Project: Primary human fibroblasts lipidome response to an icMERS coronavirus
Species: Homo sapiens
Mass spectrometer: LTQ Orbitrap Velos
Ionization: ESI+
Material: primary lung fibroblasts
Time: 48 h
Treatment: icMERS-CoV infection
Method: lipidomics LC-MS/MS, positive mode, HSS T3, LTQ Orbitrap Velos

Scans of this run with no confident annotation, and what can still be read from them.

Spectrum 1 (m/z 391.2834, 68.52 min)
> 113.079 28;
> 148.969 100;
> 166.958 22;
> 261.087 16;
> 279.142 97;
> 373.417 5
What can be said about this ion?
Ion formula probably C24H39O4+. This scan alone may not settle the call. Much of the strong signal is not assigned to this ion.

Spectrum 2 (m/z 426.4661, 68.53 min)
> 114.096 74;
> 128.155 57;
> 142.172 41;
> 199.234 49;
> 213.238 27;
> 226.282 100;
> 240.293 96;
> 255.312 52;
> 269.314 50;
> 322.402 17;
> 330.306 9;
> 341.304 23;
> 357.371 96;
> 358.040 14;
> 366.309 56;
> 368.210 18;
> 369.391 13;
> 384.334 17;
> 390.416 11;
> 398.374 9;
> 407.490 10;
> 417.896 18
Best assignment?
Composition C28H60NO+; not identified further. This scan alone may not settle the call. Much of the strong signal is not assigned to this ion.

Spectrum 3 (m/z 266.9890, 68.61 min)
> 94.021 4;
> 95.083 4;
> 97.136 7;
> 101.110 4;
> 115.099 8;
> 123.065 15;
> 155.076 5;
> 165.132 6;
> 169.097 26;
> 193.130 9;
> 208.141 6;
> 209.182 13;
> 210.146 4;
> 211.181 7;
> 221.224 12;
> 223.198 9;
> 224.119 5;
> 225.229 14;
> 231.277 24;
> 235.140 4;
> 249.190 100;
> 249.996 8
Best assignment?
Reads as inorganic or metal-containing ion. This scan alone may not settle the call.

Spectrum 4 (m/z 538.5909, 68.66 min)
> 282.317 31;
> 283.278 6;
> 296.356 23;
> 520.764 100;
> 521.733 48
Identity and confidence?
Reads as inorganic or metal-containing ion.

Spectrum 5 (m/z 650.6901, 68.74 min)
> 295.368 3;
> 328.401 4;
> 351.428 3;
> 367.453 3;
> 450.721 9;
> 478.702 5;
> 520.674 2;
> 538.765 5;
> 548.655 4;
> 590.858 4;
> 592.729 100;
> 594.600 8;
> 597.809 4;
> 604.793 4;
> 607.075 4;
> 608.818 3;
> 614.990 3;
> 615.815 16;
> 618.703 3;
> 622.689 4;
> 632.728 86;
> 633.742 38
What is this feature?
Reads as inorganic or metal-containing ion. This scan alone may not settle the call.

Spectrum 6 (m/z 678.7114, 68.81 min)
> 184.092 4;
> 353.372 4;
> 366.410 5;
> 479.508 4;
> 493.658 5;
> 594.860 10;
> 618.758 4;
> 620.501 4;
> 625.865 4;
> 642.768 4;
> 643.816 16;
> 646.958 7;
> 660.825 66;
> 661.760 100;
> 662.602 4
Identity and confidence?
Ion formula probably C45H92NO2+. This scan alone may not settle the call.

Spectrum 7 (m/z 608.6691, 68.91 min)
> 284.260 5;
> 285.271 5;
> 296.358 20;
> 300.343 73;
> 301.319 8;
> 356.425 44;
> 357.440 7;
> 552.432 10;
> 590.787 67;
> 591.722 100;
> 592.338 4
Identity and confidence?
Ion formula probably C41H86NO+. This scan alone may not settle the call.

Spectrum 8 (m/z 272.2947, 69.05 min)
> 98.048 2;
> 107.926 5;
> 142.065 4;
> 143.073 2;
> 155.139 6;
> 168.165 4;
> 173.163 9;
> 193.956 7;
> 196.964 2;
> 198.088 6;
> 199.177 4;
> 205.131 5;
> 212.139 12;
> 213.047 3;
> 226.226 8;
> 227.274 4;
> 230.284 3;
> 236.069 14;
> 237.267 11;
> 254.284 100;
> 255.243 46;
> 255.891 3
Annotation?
Mass differences fit H2O to 254.284. Ion formula probably C17H38NO+.
Chance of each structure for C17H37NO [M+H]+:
  1-desoxymethylsphinganine (m17:0), CCCCCCCCCCCCCCCC(O)CN: 7%
  none of these: 93%

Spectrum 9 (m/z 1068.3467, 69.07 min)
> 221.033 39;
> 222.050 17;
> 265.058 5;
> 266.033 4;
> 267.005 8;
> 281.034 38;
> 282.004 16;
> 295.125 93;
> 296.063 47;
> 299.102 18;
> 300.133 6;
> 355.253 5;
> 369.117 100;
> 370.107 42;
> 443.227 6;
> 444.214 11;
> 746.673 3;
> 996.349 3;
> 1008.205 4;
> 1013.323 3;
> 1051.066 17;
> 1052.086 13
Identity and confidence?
Reads as siloxane background ion. This scan alone may not settle the call.

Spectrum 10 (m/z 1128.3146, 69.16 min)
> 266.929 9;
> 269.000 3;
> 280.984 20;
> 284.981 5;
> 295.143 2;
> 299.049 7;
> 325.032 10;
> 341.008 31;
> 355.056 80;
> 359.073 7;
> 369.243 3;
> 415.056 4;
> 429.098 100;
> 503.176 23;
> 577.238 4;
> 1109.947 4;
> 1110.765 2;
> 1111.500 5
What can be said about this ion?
Reads as siloxane background ion. This scan alone may not settle the call.

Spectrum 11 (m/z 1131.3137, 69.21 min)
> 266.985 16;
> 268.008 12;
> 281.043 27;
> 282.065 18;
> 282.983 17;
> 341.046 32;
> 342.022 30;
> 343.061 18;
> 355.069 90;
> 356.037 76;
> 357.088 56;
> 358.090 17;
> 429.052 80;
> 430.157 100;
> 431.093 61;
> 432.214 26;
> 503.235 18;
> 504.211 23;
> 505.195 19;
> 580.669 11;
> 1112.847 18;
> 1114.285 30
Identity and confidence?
Reads as siloxane background ion. This scan alone may not settle the call.

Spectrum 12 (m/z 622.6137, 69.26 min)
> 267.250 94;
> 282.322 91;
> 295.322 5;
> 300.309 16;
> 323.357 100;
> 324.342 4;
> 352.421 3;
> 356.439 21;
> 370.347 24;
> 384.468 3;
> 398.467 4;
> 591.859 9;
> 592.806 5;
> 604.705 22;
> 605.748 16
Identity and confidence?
Ion formula probably C40H80NO3+. This scan alone may not settle the call.

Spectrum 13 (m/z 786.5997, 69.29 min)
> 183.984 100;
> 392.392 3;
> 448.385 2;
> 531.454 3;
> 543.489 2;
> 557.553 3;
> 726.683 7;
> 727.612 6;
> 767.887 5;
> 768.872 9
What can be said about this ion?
Ion formula probably C44H85NO8P+. This scan alone may not settle the call. Much of the strong signal is not assigned to this ion.

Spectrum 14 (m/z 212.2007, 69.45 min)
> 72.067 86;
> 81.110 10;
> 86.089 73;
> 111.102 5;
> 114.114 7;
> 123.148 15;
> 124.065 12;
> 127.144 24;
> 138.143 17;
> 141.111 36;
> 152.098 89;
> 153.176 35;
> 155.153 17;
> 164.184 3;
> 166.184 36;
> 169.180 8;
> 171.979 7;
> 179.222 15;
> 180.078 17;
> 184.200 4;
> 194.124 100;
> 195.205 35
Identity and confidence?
Ion formula probably C13H26NO+. Much of the strong signal is not assigned to this ion.

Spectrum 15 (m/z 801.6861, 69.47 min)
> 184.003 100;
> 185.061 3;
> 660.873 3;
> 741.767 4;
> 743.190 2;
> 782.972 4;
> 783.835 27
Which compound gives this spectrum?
Ion formula probably C46H94N2O6P+. This scan alone may not settle the call.
